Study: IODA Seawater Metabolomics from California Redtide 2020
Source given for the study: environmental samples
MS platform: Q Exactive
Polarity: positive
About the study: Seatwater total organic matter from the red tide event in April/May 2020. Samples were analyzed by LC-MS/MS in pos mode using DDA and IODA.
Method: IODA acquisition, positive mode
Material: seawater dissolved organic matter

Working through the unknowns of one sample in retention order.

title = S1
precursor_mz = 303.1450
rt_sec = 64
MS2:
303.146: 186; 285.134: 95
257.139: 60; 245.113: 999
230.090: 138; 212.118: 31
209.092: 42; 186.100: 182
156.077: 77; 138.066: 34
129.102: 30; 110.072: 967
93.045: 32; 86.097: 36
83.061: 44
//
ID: Ion C15H19N4O3+, likely [M+H]+ of C15H18N4O3; structure open. Likely class: Carboxylic acids and derivatives.
Assigned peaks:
- 303.146: precursor
- 285.134: C15H17N4O2+ (loss of H2O)
- 257.139: C14H17N4O+ (loss of CH2O2)
- 209.092: C10H13N2O3+ (loss of C5H6N2)
- 156.077: C6H10N3O2+
- 110.072: C5H8N3+
- 83.061: C4H7N2+
Candidates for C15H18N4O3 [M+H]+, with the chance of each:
- 0.34 Histidinyl-Phenylalanine, NC(Cc1cnc[nH]1)C(=O)NC(Cc1ccccc1)C(=O)O
- 0.04 Phe-his, NC(Cc1ccccc1)C(=O)NC(Cc1cnc[nH]1)C(=O)O
- 0.62 none of these

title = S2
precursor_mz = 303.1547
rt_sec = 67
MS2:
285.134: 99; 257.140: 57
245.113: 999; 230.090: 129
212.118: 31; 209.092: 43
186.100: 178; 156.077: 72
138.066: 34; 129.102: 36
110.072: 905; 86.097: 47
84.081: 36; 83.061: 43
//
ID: Tentative composition C13H23N2O6+.
Assigned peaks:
- 245.113: C10H17N2O5+ (loss of C3H6O)
- 230.090: C9H14N2O5+•
- 209.092: C10H13N2O3+ (loss of C3H10O3)
- 86.097: C5H12N+
- 83.061: C4H7N2+
Candidates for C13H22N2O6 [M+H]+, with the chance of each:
- 0.45 Palythinol, COC1=C(NCC(=O)O)CC(O)(CO)CC1=NC(C)CO
- 0.55 none of these

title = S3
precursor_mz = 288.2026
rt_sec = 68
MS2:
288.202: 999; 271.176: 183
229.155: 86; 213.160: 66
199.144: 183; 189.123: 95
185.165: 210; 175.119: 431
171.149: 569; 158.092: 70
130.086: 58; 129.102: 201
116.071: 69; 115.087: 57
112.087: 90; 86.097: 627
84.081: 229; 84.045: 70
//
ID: Likely isoleucylarginine, CCC(C)C(N)C(=O)NC(CCCN=C(N)N)C(=O)O or a close isomer (C12H25N5O3, [M+H]+).
Assigned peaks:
- 288.202: precursor
- 271.176: C12H23N4O3+ (loss of NH3)
- 229.155: C11H21N2O3+ (loss of CH5N3)
- 213.160: C11H21N2O2+ (loss of CH5N3O)
- 199.144: C10H19N2O2+ (loss of C2H7N3O)
- 189.123: C8H17N2O3+ (loss of C4H9N3)
- 185.165: C10H21N2O+
- 175.119: C6H15N4O2+
- 171.149: C9H19N2O+
- 158.092: C6H12N3O2+
- 130.086: C6H12NO2+
- 129.102: C6H13N2O+
- 116.071: C5H10NO2+
- 115.087: C5H11N2O+
- 112.087: C5H10N3+
- 86.097: C5H12N+
- 84.081: C5H10N+
- 84.045: C4H6NO+
Candidates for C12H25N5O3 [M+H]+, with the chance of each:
- 0.24 LR dipeptide, CC(C)CC(N)C(=O)NC(CCCN=C(N)N)C(=O)O
- 0.13 isoleucylarginine, CCC(C)C(N)C(=O)NC(CCCN=C(N)N)C(=O)O
- 0.63 none of these

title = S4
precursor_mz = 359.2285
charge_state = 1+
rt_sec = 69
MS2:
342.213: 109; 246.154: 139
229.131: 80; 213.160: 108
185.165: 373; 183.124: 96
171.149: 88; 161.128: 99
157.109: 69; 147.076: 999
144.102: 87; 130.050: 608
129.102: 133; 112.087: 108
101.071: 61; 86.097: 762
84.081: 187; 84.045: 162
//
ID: By mass alone: 171.149 C9H19N2O+, 161.128 C7H17N2O2+, 157.109 C6H13N4O+, 144.102 C7H14NO2+, 130.050 C5H8NO3+, 129.102 C6H13N2O+, 112.087 C5H10N3+, 101.071 C4H9N2O+, 86.097 C5H12N+, 84.081 C5H10N+, 84.045 C4H6NO+. Possible markers: 86.097 (leucine or isoleucine immonium), 84.081 (lysine or pipecolate immonium), 84.045 (glutamate or glutamine fragment).

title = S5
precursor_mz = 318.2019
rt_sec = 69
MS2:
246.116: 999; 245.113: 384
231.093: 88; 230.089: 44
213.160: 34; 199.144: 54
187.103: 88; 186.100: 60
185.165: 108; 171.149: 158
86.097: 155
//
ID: Ion C14H28N3O5+, likely [M+H]+ of C14H27N3O5; structure open.

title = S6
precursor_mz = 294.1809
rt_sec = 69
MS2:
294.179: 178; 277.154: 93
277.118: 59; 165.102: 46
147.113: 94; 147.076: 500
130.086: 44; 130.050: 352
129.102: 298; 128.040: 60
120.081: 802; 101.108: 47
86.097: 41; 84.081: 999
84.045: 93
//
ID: [M+H]+ of C15H23N3O3; a weak lead is phenylalanyllysine, NCCCCC(NC(=O)C(N)Cc1ccccc1)C(=O)O or something close to it. Likely class: Carboxylic acids and derivatives.
Assigned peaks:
- 294.179: precursor
- 165.102: C9H13N2O+
- 147.113: C6H15N2O2+
- 130.086: C6H12NO2+
- 130.050: C5H8NO3+
- 129.102: C6H13N2O+
- 120.081: C8H10N+
- 101.108: C5H13N2+
- 86.097: C5H12N+
- 84.081: C5H10N+
- 84.045: C4H6NO+
Candidates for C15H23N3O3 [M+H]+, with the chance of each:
- 0.39 phenylalanyllysine, NCCCCC(NC(=O)C(N)Cc1ccccc1)C(=O)O
- 0.25 Lysylphenylalanine, NCCCCC(N)C(=O)NC(Cc1ccccc1)C(=O)O
- 0.03 NC(CCCCNC(=O)C(N)Cc1ccccc1)C(=O)O
- 0.33 none of these

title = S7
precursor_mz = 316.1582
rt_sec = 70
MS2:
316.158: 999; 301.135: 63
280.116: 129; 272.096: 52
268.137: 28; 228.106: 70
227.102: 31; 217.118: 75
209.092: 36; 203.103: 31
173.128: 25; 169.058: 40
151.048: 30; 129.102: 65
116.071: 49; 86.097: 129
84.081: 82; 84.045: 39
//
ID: By mass alone: 129.102 C6H13N2O+, 116.071 C5H10NO2+, 86.097 C5H12N+, 84.081 C5H10N+. Possible markers: 86.097 (leucine or isoleucine immonium), 84.081 (lysine or pipecolate immonium).

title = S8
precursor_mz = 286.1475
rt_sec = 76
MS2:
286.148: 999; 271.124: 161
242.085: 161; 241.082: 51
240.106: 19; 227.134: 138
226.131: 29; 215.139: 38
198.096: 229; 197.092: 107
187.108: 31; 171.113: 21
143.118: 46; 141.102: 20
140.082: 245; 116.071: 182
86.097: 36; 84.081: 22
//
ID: Ion formula C13H21N2O5+; adduct and structure open. What was isolated is the M+1 isotope of that ion.

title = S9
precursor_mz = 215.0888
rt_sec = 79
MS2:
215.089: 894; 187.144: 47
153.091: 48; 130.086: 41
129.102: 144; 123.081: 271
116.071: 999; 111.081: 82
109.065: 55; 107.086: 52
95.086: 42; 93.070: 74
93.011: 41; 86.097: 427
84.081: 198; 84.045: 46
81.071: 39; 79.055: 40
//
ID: Not annotated.

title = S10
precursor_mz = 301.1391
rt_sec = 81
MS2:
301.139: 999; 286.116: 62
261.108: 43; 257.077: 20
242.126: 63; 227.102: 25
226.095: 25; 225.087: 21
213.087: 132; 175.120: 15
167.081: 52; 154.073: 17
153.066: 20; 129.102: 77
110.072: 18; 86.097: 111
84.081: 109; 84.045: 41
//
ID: Tentative composition C13H21N2O6+.
Assigned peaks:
- 301.139: precursor
- 286.116: C12H18N2O6+•
- 261.108: C10H17N2O6+ (loss of C3H4)
- 257.077: C10H13N2O6+ (loss of C3H8)
- 242.126: C11H18N2O4+•
- 227.102: C10H15N2O4+ (loss of C3H6O2)
- 226.095: C10H14N2O4+•
- 225.087: C10H13N2O4+ (loss of C3H8O2)
- 213.087: C9H13N2O4+ (loss of C4H8O2)
- 167.081: C8H11N2O2+
- 154.073: C7H10N2O2+•
- 153.066: C7H9N2O2+
- 129.102: C6H13N2O+
- 86.097: C5H12N+
- 84.081: C5H10N+
- 84.045: C4H6NO+

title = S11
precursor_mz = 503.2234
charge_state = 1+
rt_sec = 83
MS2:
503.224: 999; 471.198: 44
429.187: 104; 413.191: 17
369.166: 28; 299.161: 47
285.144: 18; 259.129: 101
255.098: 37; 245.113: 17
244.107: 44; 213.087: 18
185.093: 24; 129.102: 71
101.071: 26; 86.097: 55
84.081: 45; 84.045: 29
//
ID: Formula candidates: C22H35N2O11+ 0.76. Assuming C22H35N2O11+: fragments: 471.198 C21H31N2O10+, 429.187 C19H29N2O9+, 413.191 C19H29N2O8+, 369.166 C17H25N2O7+, 299.161 C14H23N2O5+, 285.144 C13H21N2O5+, 259.129 C11H19N2O5+, 255.098 C11H15N2O5+, 213.087 C9H13N2O4+, 185.093 C8H13N2O3+, 129.102 C6H13N2O+, 101.071 C4H9N2O+, 86.097 C5H12N+, 84.081 C5H10N+, 84.045 C4H6NO+. Losses from the precursor: CH4O to 471.198.

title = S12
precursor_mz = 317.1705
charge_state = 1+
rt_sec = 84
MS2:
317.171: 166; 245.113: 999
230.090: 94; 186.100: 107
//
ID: Ion C14H25N2O6+, likely [M+H]+ of C14H24N2O6; structure open. Likely class: Carboxylic acids and derivatives.
Assigned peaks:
- 317.171: precursor
- 245.113: C10H17N2O5+ (loss of C4H8O)

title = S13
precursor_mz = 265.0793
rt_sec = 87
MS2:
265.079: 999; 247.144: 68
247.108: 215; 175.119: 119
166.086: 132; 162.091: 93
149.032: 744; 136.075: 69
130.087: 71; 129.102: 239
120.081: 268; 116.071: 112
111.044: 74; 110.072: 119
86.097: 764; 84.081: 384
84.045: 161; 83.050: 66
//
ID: Tentative composition C10H14N2NaO5+. The call may need more than this one scan.
Assigned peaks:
- 265.079: precursor
- 166.086: C9H12NO2+ (loss of CH2NNaO3)
- 149.032: C5H6N2NaO2+
- 136.075: C8H10NO+
- 130.087: C6H12NO2+
- 129.102: C6H13N2O+
- 120.081: C8H10N+
- 116.071: C5H10NO2+
- 111.044: C6H7O2+
- 86.097: C5H12N+
- 84.081: C5H10N+
- 84.045: C4H6NO+
- 83.050: C5H7O+
Candidates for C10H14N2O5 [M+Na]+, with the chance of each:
- 0.48 Thymidine, Cc1cn(C2CC(O)C(CO)O2)c(=O)[nH]c1=O
- 0.52 none of these

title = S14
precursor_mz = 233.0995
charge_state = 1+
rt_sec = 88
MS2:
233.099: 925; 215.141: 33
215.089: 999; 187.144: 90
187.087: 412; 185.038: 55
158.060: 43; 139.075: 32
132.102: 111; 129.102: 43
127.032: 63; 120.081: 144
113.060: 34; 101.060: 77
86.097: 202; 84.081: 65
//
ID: Losses from the precursor: H2O to 215.089. By mass alone: 86.097 C5H12N+, 84.081 C5H10N+. Possible markers: 86.097 (leucine or isoleucine immonium).

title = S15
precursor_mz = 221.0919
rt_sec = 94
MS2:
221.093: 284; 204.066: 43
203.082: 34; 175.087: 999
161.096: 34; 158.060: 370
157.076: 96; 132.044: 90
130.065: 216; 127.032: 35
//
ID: Tentatively Oxindolylalanine, NC(CC1C(=O)Nc2ccccc21)C(=O)O (C11H12N2O3, [M+H]+).
Assigned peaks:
- 221.093: precursor
- 204.066: C11H10NO3+ (loss of NH3)
- 175.087: C10H11N2O+ (loss of CH2O2)
- 158.060: C10H8NO+ (loss of CH5NO2)
- 157.076: C10H9N2+ (loss of CH2O2 + H2O)
- 132.044: C8H6NO+ (loss of C3H7NO2)
- 130.065: C9H8N+ (loss of C2H5NO3)
Candidates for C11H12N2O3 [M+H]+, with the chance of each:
- 0.64 Oxindolylalanine, NC(CC1C(=O)Nc2ccccc21)C(=O)O
- 0.04 O=C(O)C1CC2c3ccccc3NOC2N1
- 0.04 2-(3-amino-2-oxo-3,4-dihydro-1H-quinolin-4-yl)acetic acid, NC1C(=O)Nc2ccccc2C1CC(=O)O
- 0.03 O=C(O)C1CC2(O)c3ccccc3NC2N1
- 0.25 none of these
